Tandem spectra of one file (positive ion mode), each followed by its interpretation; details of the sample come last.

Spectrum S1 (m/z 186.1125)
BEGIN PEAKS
Ion at 186.1123, int. 100 (C9H16NO3+ precursor)
Ion at 169.0966, int. 9
Ion at 168.1018, int. 17 (C9H14NO2+)
Ion at 151.0867, int. 7
Ion at 140.1071, int. 20 (C8H14NO+)
Ion at 126.0915, int. 7 (C7H12NO+)
Ion at 122.0602, int. 7 (C7H8NO+)
Ion at 109.0761, int. 9
Ion at 84.0808, int. 7 (C5H10N+)
Ion at 70.0655, int. 8 (C4H8N+)
END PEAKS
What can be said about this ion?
Likely formula C9H15NO3 ([M+H]+, ion C9H16NO3+). Eluted at 0.3 min.

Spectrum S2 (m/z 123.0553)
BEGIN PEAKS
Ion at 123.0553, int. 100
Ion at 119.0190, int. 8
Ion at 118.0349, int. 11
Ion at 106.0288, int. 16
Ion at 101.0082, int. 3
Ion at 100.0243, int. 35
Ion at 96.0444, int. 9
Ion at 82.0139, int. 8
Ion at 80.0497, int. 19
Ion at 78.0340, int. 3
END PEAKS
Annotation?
Likely Nicotinamide, NC(=O)c1cccnc1 (C6H6N2O, [M+H]+). Eluted at 0.3 min.

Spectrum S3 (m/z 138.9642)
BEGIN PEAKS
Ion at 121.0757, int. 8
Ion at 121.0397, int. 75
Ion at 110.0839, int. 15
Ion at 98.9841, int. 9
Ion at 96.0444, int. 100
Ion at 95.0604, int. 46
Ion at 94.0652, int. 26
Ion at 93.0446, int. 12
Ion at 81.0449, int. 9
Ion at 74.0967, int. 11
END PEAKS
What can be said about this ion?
Not annotated. Eluted at 0.3 min.

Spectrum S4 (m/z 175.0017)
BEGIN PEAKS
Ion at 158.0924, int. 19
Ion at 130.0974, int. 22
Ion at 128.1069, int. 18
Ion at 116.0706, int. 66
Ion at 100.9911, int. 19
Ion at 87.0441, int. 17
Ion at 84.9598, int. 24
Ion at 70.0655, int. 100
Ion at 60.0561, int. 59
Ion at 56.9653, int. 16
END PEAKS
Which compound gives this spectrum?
Unknown. Eluted at 0.3 min.

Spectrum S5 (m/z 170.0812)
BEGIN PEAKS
Ion at 170.0810, int. 49 (C8H12NO3+ precursor)
Ion at 153.0748, int. 5
Ion at 152.0707, int. 100 (C8H10NO2+)
Ion at 134.0601, int. 27 (C8H8NO+)
Ion at 126.0549, int. 9 (C6H8NO2+)
Ion at 108.0444, int. 9 (C6H6NO+)
END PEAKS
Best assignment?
Likely pyridoxine, Cc1ncc(CO)c(CO)c1O (C8H11NO3, [M+H]+). Eluted at 0.3 min.
Structure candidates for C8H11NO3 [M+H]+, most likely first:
  pyridoxine, Cc1ncc(CO)c(CO)c1O: 80%
  none of these: 20%

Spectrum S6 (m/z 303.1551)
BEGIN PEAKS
Ion at 303.1552, int. 100 (C13H23N2O6+ precursor)
Ion at 285.1428, int. 3
Ion at 213.1234, int. 60 (C10H17N2O3+)
Ion at 200.9824, int. 3
Ion at 130.0852, int. 2
Ion at 123.0917, int. 10 (C7H11N2+)
Ion at 114.8932, int. 6
Ion at 112.8955, int. 7
Ion at 84.0811, int. 3 (C5H10N+)
Ion at 70.0657, int. 2 (C4H8N+)
END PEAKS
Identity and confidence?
Composition C13H23N2O6+; not identified further. A better scan would help confirm this. Eluted at 0.3 min.

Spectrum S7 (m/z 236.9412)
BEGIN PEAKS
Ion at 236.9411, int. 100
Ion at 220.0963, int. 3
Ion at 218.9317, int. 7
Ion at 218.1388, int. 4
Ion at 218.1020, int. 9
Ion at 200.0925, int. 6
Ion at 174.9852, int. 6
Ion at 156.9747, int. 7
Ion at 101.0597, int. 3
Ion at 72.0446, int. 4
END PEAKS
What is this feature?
Reads as inorganic or metal-containing ion. A better scan would help confirm this. Eluted at 0.3 min.

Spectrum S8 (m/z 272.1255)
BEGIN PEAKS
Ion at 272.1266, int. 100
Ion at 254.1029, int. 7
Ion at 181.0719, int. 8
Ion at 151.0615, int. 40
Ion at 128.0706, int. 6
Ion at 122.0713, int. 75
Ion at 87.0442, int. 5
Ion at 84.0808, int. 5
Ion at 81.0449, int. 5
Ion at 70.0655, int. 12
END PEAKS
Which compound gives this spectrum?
Ion formula probably C11H23KNO4+. This ion alone may not settle the call. Eluted at 0.4 min.

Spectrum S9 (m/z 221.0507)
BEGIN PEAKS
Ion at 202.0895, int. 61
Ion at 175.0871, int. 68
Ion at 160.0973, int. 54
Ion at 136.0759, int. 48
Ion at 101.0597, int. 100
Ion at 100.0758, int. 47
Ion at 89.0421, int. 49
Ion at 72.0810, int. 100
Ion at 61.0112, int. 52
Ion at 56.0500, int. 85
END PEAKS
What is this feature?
Unassigned. Eluted at 0.4 min.

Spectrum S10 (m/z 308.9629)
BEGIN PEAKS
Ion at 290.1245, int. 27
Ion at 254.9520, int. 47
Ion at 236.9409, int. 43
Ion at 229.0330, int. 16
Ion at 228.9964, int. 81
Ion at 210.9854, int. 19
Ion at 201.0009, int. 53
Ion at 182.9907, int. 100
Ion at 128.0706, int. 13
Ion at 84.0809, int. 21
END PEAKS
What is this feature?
Neutral losses: HPO3 to 228.9964, H3PO4 to 210.9854. Small ions: 84.0809 C5H10N+. Eluted at 0.4 min.

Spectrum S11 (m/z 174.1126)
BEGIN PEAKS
Ion at 174.1122, int. 100 (C8H16NO3+ precursor)
Ion at 156.1020, int. 53 (C8H14NO2+)
Ion at 128.1070, int. 71 (C7H14NO+)
Ion at 116.0707, int. 44 (C5H10NO2+)
Ion at 100.9910, int. 40
Ion at 87.0442, int. 74 (C4H7O2+)
Ion at 84.9598, int. 66
Ion at 70.0655, int. 64 (C4H8N+)
Ion at 60.0561, int. 35
Ion at 56.9653, int. 37
END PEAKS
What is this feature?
Likely formula C8H15NO3 ([M+H]+, ion C8H16NO3+). Eluted at 0.4 min.

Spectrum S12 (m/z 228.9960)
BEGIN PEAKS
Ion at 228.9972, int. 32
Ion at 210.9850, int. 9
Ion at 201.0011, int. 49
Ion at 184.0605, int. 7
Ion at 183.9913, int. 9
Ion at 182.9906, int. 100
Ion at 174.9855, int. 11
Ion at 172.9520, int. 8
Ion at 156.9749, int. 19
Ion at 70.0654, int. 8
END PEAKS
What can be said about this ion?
Neutral losses: CO to 201.0011, CH2O2 to 182.9906. Eluted at 0.3 min.

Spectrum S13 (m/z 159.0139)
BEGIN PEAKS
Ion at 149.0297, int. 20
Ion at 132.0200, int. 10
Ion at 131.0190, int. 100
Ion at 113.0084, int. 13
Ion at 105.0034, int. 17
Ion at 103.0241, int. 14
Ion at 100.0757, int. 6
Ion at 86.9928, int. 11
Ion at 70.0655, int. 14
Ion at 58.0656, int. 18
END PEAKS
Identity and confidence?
Neutral losses: CO to 131.0190, CH2O2 to 113.0084. Eluted at 0.3 min.

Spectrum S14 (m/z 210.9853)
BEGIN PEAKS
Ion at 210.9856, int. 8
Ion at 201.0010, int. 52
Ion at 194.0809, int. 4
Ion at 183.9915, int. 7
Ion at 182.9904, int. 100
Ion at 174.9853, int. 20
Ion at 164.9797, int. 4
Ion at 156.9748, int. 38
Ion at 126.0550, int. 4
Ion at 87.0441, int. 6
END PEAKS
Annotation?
Neutral losses: CO to 182.9904. Eluted at 0.3 min.

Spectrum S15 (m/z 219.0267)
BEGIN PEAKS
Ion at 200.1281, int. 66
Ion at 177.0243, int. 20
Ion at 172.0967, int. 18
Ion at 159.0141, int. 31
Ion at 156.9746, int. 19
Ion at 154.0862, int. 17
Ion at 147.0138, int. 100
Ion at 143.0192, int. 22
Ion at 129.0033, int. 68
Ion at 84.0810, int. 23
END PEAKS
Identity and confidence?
Unknown. Eluted at 0.3 min.

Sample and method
Organism listed for the study: Rhinoceros
Acquired on: Q Exactive
Study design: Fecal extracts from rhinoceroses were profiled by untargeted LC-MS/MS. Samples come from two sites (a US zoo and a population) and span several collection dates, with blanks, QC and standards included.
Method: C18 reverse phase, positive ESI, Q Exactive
Title: SD Zoo - Rhino fecal samples 2019
Keywords: Rhino, fecal
